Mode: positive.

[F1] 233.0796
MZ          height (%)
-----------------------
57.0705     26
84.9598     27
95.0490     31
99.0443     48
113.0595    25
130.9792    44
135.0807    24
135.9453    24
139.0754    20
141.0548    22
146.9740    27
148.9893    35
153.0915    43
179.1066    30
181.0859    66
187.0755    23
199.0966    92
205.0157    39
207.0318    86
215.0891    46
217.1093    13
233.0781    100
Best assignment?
Precursor loses CH2O2 to 187.0755. Best ion formula, uncertain: C11H14NaO4+. The call may need more than this one scan. Some main peaks are unassigned, so the spectrum may be mixed. RT = 44 s

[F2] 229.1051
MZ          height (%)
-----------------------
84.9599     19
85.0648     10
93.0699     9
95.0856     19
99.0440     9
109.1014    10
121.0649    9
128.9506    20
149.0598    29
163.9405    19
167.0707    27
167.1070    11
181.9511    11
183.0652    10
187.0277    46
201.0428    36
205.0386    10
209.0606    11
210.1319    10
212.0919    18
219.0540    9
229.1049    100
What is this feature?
Small ions: 95.0856 C7H11+, 93.0699 C7H9+. RT = 45 s

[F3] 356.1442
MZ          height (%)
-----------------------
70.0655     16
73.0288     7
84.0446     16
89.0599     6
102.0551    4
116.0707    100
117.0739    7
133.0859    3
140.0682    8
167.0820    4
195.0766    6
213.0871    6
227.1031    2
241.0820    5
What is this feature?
C15H22N3O7+; most likely C15H21N3O7 as [M+H]+. No structure assigned. RT = 46 s.
Structure candidates, most likely first: Glu-Glu-Pro, NC(CCC(=O)O)C(=O)NC(CCC(=O)O)C(=O)N1CCCC1C(=O)O as [M+H-H2O]+ 0.18; O=C(O)CCC(NC(=O)C1CCC(=O)N1)C(=O)N1CCCC1C(=O)O as [M+H]+ (in silico) 0.13; something else 0.69

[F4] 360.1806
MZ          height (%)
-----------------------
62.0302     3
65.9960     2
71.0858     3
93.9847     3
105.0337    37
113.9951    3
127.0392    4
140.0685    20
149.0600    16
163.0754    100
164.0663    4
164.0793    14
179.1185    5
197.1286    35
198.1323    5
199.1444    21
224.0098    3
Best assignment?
[M+NH4]+ of C20H22O5; a weak lead is Di(propylene glycol) dibenzoate, CC(COCC(C)OC(=O)c1ccccc1)OC(=O)c1ccccc1 or something close to it. RT = 47 s.
Structure candidates for C20H22O5 [M+NH4]+, most likely first: Di(propylene glycol) dibenzoate, CC(COCC(C)OC(=O)c1ccccc1)OC(=O)c1ccccc1 0.33; 2-(2-benzoyloxypropoxy)propyl benzoate, CC(COC(=O)c1ccccc1)OCC(C)OC(=O)c1ccccc1 0.11; 3-(3-benzoyloxypropoxy)propyl benzoate, O=C(OCCCOCCCOC(=O)c1ccccc1)c1ccccc1 0.08; 2-(1-benzoyloxypropan-2-yloxy)propyl benzoate, CC(COC(=O)c1ccccc1)OC(C)COC(=O)c1ccccc1 0.06; something else 0.42

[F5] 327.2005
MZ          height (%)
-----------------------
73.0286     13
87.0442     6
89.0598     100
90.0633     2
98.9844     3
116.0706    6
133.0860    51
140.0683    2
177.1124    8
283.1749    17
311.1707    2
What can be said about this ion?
[M+H]+ of C14H30O8; best candidate, uncertain: heptaethylene glycol, OCCOCCOCCOCCOCCOCCOCCO. Class: Organooxygen compounds. RT = 48 s.
Structure candidates for C14H30O8 [M+H]+, most likely first: heptaethylene glycol, OCCOCCOCCOCCOCCOCCOCCO 0.59; something else 0.41

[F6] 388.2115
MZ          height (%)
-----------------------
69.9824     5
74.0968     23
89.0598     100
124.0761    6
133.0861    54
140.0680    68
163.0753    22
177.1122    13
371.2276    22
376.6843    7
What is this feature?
Best ion formula, uncertain: C22H30NO5+. This scan alone may not settle the call. RT = 48 s

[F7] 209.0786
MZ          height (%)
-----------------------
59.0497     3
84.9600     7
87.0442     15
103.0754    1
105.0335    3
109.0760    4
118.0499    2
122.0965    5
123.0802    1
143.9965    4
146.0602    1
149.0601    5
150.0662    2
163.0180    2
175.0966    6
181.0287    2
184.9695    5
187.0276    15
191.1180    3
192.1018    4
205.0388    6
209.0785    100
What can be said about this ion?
The ion is C9H14NaO4+. This ion alone may not settle the call. RT = 49 s

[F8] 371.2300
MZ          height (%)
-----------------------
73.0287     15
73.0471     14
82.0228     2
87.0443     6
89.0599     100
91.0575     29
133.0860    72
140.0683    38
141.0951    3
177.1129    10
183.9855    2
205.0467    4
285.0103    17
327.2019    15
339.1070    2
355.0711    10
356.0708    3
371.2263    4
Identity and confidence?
[M+H]+ of C16H34O9; best candidate, uncertain: Octaethylene glycol, OCCOCCOCCOCCOCCOCCOCCOCCO. Class: Organooxygen compounds. RT = 50 s.
Structure candidates for C16H34O9 [M+H]+, most likely first: Octaethylene glycol, OCCOCCOCCOCCOCCOCCOCCOCCO 0.51; something else 0.49

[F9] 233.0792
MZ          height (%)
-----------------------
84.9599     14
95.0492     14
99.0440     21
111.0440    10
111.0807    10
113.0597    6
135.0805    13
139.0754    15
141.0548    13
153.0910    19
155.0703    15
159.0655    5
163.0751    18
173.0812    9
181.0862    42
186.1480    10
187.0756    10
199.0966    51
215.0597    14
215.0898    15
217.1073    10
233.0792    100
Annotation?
Best ion formula, uncertain: C11H14NaO4+. This scan alone may not settle the call. RT = 50 s

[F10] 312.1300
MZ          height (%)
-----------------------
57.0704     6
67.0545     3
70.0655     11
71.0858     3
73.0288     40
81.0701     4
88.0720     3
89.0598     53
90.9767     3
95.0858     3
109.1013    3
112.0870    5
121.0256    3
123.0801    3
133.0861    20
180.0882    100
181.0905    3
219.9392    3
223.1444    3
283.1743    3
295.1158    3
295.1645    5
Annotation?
Precursor loses C5H8O4 to 180.0882. [M+H]+ of C12H17N5O5; a weak lead is N2,N2-Dimethylguanosine, CN(C)c1nc2c(ncn2C2OC(CO)C(O)C2O)c(=O)[nH]1 or something close to it. Class: Purine nucleosides. RT = 50 s.
Structure candidates for C12H17N5O5 [M+H]+, most likely first: N2,N2-Dimethylguanosine, CN(C)c1nc2c(ncn2C2OC(CO)C(O)C2O)c(=O)[nH]1 0.17; OCCNc1ncnc2c1ncn2C1OC(CO)C(O)C1O 0.03; something else 0.80

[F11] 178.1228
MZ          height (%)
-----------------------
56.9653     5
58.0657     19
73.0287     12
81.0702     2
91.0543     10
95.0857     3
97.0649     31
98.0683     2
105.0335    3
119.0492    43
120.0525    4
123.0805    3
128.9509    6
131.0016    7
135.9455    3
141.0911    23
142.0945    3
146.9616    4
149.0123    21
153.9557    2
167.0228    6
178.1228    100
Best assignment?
Precursor loses C3H9N to 119.0492. C11H16NO+; most likely C11H16NO as [M]+. No structure assigned. RT = 51 s.
Structure candidates for C11H16NO [M]+, most likely first: trimethyl(phenacyl)azanium, C[N+](C)(C)CC(=O)c1ccccc1 0.48; something else 0.52

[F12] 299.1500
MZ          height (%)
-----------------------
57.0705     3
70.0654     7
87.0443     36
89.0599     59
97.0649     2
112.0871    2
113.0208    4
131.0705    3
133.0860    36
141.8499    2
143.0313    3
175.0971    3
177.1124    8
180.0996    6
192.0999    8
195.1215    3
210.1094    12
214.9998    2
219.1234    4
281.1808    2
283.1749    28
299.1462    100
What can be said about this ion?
Small ions: 89.0599 C4H9O2+, 87.0443 C4H7O2+, 70.0654 C4H8N+, 57.0705 C4H9+. Commonly read as 89.0599 (polyethylene glycol unit), though other structures fit. RT = 52 s

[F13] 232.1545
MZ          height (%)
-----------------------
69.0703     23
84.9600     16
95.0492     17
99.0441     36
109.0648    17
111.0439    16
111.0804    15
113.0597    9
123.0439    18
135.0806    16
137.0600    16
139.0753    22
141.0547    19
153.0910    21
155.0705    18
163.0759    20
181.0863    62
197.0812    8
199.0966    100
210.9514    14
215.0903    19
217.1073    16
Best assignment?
Best ion formula, uncertain: C11H22NO4+. Some main peaks are unassigned, so the spectrum may be mixed. RT = 52 s

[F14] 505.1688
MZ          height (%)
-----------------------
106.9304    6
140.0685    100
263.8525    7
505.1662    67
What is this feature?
The ion is C23H30NaO11+. This ion alone may not settle the call. Some main peaks are unassigned, so the spectrum may be mixed. RT = 52 s

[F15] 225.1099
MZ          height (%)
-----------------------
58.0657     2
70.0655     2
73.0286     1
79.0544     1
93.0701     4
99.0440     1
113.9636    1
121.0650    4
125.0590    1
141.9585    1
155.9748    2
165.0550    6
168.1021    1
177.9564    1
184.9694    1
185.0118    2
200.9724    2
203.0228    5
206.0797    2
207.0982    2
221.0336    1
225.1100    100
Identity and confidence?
Small ions: 73.0286 C3H5O2+, 70.0655 C4H8N+, 58.0657 C3H8N+. Commonly read as 70.0655 (proline immonium), though other structures fit. RT = 53 s

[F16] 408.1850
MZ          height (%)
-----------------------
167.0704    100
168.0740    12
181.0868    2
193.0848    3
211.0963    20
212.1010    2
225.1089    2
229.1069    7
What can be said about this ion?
[M+NH4]+ of C17H26O10; a weak lead is COc1cc(CC(O)CO)cc(OC)c1OC1OC(CO)C(O)C(O)C1O or something close to it. RT = 54 s.
Structure candidates for C17H26O10 [M+NH4]+, most likely first: COc1cc(CC(O)CO)cc(OC)c1OC1OC(CO)C(O)C(O)C1O 0.53; Todatriol glucoside, COc1cc(CC(O)COC2OC(CO)C(O)C(O)C2O)cc(O)c1OC 0.10; COc1cc(CC(O)COC2OC(CO)C(O)C(O)C2O)cc(OC)c1O 0.06; something else 0.31

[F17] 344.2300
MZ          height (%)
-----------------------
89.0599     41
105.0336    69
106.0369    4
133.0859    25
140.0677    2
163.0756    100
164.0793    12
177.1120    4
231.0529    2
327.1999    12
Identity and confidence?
Likely heptaethylene glycol, OCCOCCOCCOCCOCCOCCOCCO (C14H30O8, [M+NH4]+). Class: Organooxygen compounds. RT = 56 s.
Structure candidates for C14H30O8 [M+NH4]+, most likely first: heptaethylene glycol, OCCOCCOCCOCCOCCOCCOCCO 0.89; something else 0.11

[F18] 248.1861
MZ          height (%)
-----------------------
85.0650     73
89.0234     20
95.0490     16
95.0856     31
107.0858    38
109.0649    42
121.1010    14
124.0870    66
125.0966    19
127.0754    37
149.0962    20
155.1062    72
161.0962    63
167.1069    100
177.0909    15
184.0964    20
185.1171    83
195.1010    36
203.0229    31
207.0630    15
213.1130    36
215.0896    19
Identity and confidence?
C12H26NO4+; most likely C12H22O4 as [M+NH4]+. No structure assigned. RT = 56 s

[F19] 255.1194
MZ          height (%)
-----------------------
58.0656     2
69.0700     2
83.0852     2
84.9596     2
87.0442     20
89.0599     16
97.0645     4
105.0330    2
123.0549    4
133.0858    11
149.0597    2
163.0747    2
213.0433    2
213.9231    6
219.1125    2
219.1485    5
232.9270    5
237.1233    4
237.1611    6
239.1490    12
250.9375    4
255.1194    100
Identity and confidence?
C11H20NaO5+; most likely C11H20O5 as [M+Na]+. No structure assigned. This scan alone may not settle the call. RT = 57 s

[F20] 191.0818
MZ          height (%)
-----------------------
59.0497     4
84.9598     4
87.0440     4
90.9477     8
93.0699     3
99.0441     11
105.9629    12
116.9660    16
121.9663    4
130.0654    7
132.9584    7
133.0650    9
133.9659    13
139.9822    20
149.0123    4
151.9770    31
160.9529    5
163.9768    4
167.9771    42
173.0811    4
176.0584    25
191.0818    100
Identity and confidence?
Best ion formula, uncertain: C10H11N2O2+. This scan alone may not settle the call. RT = 58 s

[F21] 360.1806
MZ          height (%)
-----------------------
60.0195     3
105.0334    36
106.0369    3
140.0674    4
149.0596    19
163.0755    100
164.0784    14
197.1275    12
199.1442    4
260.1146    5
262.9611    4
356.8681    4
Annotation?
[M+NH4]+ of C20H22O5; best candidate, uncertain: Di(propylene glycol) dibenzoate, CC(COCC(C)OC(=O)c1ccccc1)OC(=O)c1ccccc1. Class: Benzene and substituted derivatives. RT = 58 s.
Structure candidates for C20H22O5 [M+NH4]+, most likely first: Di(propylene glycol) dibenzoate, CC(COCC(C)OC(=O)c1ccccc1)OC(=O)c1ccccc1 0.61; 2-(2-benzoyloxypropoxy)propyl benzoate, CC(COC(=O)c1ccccc1)OCC(C)OC(=O)c1ccccc1 0.14; 2-(1-benzoyloxypropan-2-yloxy)propyl benzoate, CC(COC(=O)c1ccccc1)OC(C)COC(=O)c1ccccc1 0.06; 3-(3-benzoyloxypropoxy)propyl benzoate, O=C(OCCCOCCCOC(=O)c1ccccc1)c1ccccc1 0.04; something else 0.15

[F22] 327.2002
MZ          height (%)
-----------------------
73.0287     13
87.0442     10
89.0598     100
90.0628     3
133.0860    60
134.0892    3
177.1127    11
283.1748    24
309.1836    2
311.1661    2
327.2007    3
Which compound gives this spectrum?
[M+H]+ of C14H30O8; best candidate, uncertain: heptaethylene glycol, OCCOCCOCCOCCOCCOCCOCCO. Class: Organooxygen compounds. RT = 59 s.
Structure candidates for C14H30O8 [M+H]+, most likely first: heptaethylene glycol, OCCOCCOCCOCCOCCOCCOCCO 0.59; something else 0.41

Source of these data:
Sample origin: Homo sapiens
Mass spectrometer: Q Exactive
Method: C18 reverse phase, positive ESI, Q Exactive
Extract: ethanol-water (9:1)
Material: feces
